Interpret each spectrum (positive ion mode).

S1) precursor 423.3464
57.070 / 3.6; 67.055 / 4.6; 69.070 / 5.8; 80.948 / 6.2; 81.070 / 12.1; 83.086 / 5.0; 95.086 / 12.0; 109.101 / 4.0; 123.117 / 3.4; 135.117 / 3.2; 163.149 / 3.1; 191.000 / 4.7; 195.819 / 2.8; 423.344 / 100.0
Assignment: Best ion formula, uncertain: C24H48NaO4+. This scan alone may not settle the call. (p = 0.59). Retention 8.4 min.
Assigned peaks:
423.344 precursor
163.149 C12H19+
135.117 C10H15+
123.117 C9H15+
109.101 C8H13+
95.086 C7H11+
83.086 C6H11+
81.070 C6H9+
69.070 C5H9+
67.055 C5H7+
57.070 C4H9+

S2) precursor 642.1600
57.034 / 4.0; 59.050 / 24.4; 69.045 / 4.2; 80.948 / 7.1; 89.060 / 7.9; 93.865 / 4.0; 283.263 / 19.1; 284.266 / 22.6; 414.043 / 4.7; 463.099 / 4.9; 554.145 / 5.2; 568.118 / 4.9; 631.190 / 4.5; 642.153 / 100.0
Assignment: Fragments with one fitting formula: 89.060 C4H9O2+, 69.045 C3H5N2+, 59.050 C3H7O+, 57.034 C3H5O+. Retention 8.8 min.

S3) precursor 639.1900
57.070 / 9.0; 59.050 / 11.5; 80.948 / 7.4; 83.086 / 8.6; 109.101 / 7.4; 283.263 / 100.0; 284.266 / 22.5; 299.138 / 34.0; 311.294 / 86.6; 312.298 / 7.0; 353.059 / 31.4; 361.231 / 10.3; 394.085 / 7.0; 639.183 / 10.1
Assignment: Fragments with one fitting formula: 109.101 C8H13+, 83.086 C6H11+, 59.050 C3H7O+, 57.070 C4H9+. Retention 8.8 min.

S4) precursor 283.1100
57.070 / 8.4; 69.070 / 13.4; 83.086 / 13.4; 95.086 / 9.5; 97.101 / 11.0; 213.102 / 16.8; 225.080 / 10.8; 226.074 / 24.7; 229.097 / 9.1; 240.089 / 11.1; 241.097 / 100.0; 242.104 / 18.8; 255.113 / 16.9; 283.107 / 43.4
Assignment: Fragments with one fitting formula: 97.101 C7H13+, 95.086 C7H11+, 83.086 C6H11+, 69.070 C5H9+, 57.070 C4H9+. Retention 8.9 min.

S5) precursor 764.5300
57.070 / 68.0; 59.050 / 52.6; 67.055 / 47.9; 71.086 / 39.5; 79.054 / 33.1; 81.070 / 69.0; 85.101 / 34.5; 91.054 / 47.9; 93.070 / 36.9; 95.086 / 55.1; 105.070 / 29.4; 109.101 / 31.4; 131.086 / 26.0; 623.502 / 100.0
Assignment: Fragments with one fitting formula: 131.086 C10H11+, 109.101 C8H13+, 105.070 C8H9+, 95.086 C7H11+, 93.070 C7H9+, 91.054 C7H7+, 85.101 C6H13+, 81.070 C6H9+, 79.054 C6H7+, 71.086 C5H11+, 67.055 C5H7+, 59.050 C3H7O+, 57.070 C4H9+. Retention 8.9 min.

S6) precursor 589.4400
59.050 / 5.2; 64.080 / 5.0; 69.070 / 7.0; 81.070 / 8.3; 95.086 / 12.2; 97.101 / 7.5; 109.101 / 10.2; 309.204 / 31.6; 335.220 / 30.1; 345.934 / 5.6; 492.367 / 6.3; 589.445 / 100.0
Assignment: Fragments with one fitting formula: 109.101 C8H13+, 97.101 C7H13+, 95.086 C7H11+, 81.070 C6H9+, 69.070 C5H9+, 59.050 C3H7O+. Retention 9.2 min.

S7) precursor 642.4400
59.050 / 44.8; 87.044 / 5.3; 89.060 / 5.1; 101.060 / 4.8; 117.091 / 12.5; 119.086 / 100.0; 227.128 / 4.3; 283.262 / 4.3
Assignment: Fragments with one fitting formula: 119.086 C9H11+, 117.091 C6H13O2+, 89.060 C4H9O2+, 87.044 C4H7O2+, 59.050 C3H7O+. Retention 9.3 min.

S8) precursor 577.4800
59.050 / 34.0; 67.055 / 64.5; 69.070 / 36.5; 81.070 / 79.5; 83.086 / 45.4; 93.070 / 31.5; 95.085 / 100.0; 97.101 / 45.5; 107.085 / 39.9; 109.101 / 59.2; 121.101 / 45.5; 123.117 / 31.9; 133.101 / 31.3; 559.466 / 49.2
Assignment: Ranked ion formulas (unconfirmed): C31H65N2O7+, score 0.84; C34H66NaO5+, score 0.15. The first would be C31H64N2O7 as [M+H]+. If C31H65N2O7+: assigned ions: 559.466 C31H63N2O6+, 133.101 C10H13+, 123.117 C9H15+, 121.101 C9H13+, 109.101 C8H13+, 107.085 C8H11+, 97.101 C7H13+, 95.085 C7H11+, 93.070 C7H9+, 83.086 C6H11+, 81.070 C6H9+, 69.070 C5H9+, 67.055 C5H7+, 59.050 C3H7O+. Retention 9.4 min.

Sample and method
Sample origin: Mus musculus
Mass spectrometer: Q Exactive
Health: healthy
Strain: C57BL/6N
Material: serum
Method: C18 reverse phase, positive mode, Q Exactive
Extract: methanol-water (4:1)
Treatment: control (no sleep deprivation)
Data set: ONR Primary - plasma
Tags: sleep, GNPS, plasma, metabolomics
